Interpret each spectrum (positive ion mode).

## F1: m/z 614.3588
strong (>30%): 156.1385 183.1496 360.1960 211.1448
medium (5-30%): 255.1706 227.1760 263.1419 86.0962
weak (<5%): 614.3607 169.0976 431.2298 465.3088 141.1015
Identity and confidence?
Small ions: 156.1385 C9H18NO+, 86.0962 C5H12N+. Ranked ion formulas (unconfirmed): C37H48N3O5+ (score 0.29, explains 97%). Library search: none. tR 4.8 min.

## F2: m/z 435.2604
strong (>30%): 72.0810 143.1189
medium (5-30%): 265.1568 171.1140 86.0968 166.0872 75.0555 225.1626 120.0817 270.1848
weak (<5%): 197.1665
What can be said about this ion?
Small ions: 86.0968 C5H12N+, 75.0555 C2H7N2O+, 72.0810 C4H10N+. Formula: undetermined. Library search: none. tR 4.8 min.

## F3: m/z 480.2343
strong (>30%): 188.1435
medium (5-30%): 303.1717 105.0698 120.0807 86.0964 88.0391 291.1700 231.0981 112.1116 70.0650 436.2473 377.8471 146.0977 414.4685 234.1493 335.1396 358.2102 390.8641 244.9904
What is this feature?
Small ions: 120.0807 C8H10N+, 112.1116 C7H14N+, 105.0698 C8H9+, 88.0391 C3H6NO2+, 86.0964 C5H12N+, 70.0650 C4H8N+. Commonly read as 120.0807 (phenylalanine immonium), though other structures fit. Ranked ion formulas (unconfirmed): C23H34N3O8+ (score 0.28, explains 81%). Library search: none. tR 4.9 min.

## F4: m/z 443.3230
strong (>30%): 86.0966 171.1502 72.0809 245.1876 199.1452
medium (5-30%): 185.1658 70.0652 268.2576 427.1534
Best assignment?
Tentative composition C22H43N4O5+. This spectrum alone may not be enough to confirm it. Confidence 0.64. tR 4.9 min.

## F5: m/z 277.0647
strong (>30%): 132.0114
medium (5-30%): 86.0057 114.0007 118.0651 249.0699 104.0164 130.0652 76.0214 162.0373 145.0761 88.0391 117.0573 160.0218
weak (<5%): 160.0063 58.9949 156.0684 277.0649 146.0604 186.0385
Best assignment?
Mass differences fit CO to 249.0699. Peaks explained: 249.0699 C12H13N2O2S+, 132.0114 C4H6NO2S+, 118.0651 C8H8N+, 114.0007 C4H4NOS+, 104.0164 C3H6NOS+, 86.0057 C3H4NS+. Likely formula C13H12N2O3S ([M+H]+, ion C13H13N2O3S+). Confidence 0.84. tR 5.0 min.
Chance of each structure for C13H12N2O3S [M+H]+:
  9% O=C(O)C1CSC(c2c[nH]c3ccccc23)C(=O)N1 (in silico)
  4% O=C(O)C1CSC(=O)C(c2c[nH]c3ccccc23)N1 (in silico)
  87% none of these

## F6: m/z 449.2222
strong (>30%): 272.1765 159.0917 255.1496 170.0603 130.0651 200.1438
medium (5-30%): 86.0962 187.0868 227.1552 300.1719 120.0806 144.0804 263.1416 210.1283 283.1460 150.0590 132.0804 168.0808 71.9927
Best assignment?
Fragment formulas: 255.1496 C16H19N2O+, 170.0603 C11H8NO+, 159.0917 C10H11N2+, 130.0651 C9H8N+. Tentatively CCC(C)C(NC(=O)C(N)Cc1c[nH]c2ccccc12)C(=O)NC(CCSC)C(=O)O or a related isomer (C22H32N4O4S, [M+H]+). Confidence 0.52. tR 5.0 min.
Chance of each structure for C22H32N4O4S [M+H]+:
  15% CSCCC(NC(=O)C(CC(C)C)NC(=O)C(N)Cc1c[nH]c2ccccc12)C(=O)O
  14% CCC(C)C(NC(=O)C(N)Cc1c[nH]c2ccccc12)C(=O)NC(CCSC)C(=O)O
  71% none of these

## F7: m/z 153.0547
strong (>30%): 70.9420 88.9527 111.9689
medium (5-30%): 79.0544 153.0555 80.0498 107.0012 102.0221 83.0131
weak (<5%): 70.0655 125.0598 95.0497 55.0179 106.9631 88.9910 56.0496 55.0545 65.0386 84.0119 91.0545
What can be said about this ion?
Mass differences fit C2H2O3 to 79.0544. The ion is C8H9O3+. Possibly formed in the source. Some main peaks are unassigned, so the spectrum may be mixed. tR 5.1 min.

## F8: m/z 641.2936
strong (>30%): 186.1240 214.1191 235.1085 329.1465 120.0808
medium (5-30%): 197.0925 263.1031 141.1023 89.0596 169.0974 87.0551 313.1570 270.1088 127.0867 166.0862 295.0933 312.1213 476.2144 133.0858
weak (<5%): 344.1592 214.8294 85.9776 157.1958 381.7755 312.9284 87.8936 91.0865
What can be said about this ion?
Fragment formulas: 214.1191 C9H16N3O3+, 186.1240 C8H16N3O2+. Likely formula C31H40N6O9 ([M+H]+, ion C31H41N6O9+). Confidence 0.74. tR 5.1 min.
Chance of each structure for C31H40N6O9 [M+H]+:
  11% CC(C)C(NC(=O)C(CC(N)=O)NC(=O)C(Cc1ccccc1)NC(=O)C(N)CC(=O)O)C(=O)NC(Cc1ccccc1)C(=O)O (in silico)
  89% none of these

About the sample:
Organism: Amycolatopsis japonicum
Acquired on: Orbitrap ID-X
Preparation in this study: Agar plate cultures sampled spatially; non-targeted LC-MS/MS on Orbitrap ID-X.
Genotype: EDDS gene deletion mutant
Setting: agar plate
Study: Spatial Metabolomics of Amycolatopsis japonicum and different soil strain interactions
